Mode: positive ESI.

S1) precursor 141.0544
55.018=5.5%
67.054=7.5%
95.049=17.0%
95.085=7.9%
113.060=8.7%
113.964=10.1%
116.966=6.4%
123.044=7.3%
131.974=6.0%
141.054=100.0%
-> Ion formula probably C7H9O3+. Eluted at 2.0 min.
Peaks:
m/z 55.018 C3H3O+ (C4H6O2 lost)
m/z 67.054 C5H7+ (C2H2O3 lost)
m/z 95.049 C6H7O+ (CH2O2 lost)
m/z 113.060 C6H9O2+ (CO lost)
m/z 123.044 C7H7O2+ (H2O lost)
m/z 141.054 C7H9O3+ precursor

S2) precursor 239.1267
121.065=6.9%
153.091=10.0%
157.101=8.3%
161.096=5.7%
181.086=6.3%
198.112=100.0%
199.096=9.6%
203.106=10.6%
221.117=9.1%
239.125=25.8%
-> Ion formula C13H19O4+; adduct and structure open. This scan alone may not settle the call. Some main peaks are unassigned, so the spectrum may be mixed. Eluted at 2.0 min.

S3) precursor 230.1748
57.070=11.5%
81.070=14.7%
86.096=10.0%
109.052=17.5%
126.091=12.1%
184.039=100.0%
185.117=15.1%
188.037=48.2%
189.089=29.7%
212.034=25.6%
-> C12H24NO3+; most likely C12H20O3 as [M+NH4]+. No structure assigned. Some main peaks are unassigned, so the spectrum may be mixed. Eluted at 2.0 min.

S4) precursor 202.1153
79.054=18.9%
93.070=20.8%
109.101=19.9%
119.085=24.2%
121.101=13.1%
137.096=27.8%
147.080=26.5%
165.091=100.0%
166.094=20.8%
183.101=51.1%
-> C10H17O4+; most likely C10H16O4 as [M+H]+. No structure assigned. The selected precursor is its M+1 isotope peak. Eluted at 2.1 min.

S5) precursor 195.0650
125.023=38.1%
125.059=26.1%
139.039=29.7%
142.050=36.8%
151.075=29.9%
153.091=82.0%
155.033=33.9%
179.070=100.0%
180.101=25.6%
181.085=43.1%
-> C10H11O4+; most likely C10H10O4 as [M+H]+. No structure assigned. Eluted at 2.1 min.

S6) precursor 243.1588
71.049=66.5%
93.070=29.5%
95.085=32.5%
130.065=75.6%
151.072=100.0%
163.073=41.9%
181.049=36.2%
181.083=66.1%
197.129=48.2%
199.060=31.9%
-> Small ions: 130.065 C9H8N+, 95.085 C7H11+, 93.070 C7H9+, 71.049 C4H7O+. Commonly read as 130.065 (indole methylene), though other structures fit. Eluted at 2.1 min.

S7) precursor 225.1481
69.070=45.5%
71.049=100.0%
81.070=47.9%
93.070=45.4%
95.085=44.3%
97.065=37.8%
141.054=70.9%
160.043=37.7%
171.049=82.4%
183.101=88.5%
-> C13H21O3+; most likely C13H20O3 as [M+H]+. No structure assigned. Eluted at 2.1 min.
Peaks:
m/z 69.070 C5H9+
m/z 71.049 C4H7O+
m/z 81.070 C6H9+
m/z 93.070 C7H9+
m/z 95.085 C7H11+
m/z 97.065 C6H9O+
m/z 141.054 C7H9O3+ (C6H12 lost)
m/z 183.101 C10H15O3+ (C3H6 lost)

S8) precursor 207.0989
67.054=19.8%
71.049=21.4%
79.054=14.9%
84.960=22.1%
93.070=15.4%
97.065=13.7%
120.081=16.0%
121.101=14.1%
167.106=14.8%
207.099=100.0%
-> Small ions: 97.065 C6H9O+, 93.070 C7H9+, 79.054 C6H7+, 71.049 C4H7O+, 67.054 C5H7+. Eluted at 2.2 min.

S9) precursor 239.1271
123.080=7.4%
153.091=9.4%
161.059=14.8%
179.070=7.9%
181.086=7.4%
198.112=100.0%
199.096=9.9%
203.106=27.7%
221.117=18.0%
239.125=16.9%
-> C13H19O4+; most likely C13H18O4 as [M+H]+. No structure assigned. Some main peaks are unassigned, so the spectrum may be mixed. Eluted at 2.2 min.

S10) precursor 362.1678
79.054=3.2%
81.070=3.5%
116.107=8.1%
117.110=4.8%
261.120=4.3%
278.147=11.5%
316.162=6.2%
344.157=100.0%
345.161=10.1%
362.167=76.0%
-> C16H25N3NaO5+; most likely C16H25N3O5 as [M+Na]+. No structure assigned. Class: Carboxylic acids and derivatives. Eluted at 2.2 min.
Peaks:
m/z 116.107 C6H14NO+
m/z 261.120 C12H18N2NaO3+
m/z 278.147 C12H21N3NaO3+ (C4H4O2 lost)
m/z 316.162 C15H23N3NaO3+ (CH2O2 lost)
m/z 344.157 C16H23N3NaO4+ (H2O lost)
m/z 362.167 C16H25N3NaO5+ precursor

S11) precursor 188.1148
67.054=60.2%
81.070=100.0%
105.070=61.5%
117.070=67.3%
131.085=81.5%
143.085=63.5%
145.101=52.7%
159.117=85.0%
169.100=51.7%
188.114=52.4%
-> Ion formula probably C13H15O+. The selected precursor is its M+1 isotope peak. Eluted at 2.2 min.

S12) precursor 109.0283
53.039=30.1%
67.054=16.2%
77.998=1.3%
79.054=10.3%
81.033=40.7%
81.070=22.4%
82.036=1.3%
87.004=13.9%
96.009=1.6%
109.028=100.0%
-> [M+H-H2O]+ of C6H6O3; a weak lead is 5-Hydroxymethyl-2-furancarboxaldehyde, O=Cc1ccc(CO)o1 or something close to it. Eluted at 2.3 min.
Peaks:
m/z 53.039 C4H5+ (C2O2 lost)
m/z 81.033 C5H5O+ (CO lost)
m/z 109.028 C6H5O2+ precursor
Structure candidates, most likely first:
5-Hydroxymethyl-2-furancarboxaldehyde, O=Cc1ccc(CO)o1 as [M+H-H2O]+: 27%
1,4-benzoquinone, O=C1C=CC(=O)C=C1 as [M+H]+: 4%
none of these: 69%

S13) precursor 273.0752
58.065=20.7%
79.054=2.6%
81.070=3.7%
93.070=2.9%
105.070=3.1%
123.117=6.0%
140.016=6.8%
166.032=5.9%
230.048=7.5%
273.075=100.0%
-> Ion formula probably C15H13O5+. This scan alone may not settle the call. Eluted at 2.3 min.

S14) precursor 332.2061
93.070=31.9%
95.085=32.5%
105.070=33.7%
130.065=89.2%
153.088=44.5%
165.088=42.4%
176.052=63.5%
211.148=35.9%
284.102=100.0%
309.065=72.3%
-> Ion formula probably C16H30NO6+. This scan alone may not settle the call. Eluted at 2.3 min.

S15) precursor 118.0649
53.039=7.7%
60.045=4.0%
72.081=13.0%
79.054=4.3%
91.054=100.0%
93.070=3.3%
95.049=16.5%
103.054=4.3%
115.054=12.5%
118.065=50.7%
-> Precursor loses HCN to 91.054. Tentative formulas, best first: C8H8N+ (50% of fragment height). If C8H8N+: fragment formulas: 91.054 C7H7+, 79.054 C6H7+, 53.039 C4H5+. Eluted at 2.3 min.

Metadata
Sample origin: Alternaria
MS platform: Q Exactive
Extract: ethyl acetate
Method: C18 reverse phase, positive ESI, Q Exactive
Material: fungal culture extract
Time: 3 weeks
Data set: Chemical and Genetic Fungal Diversity
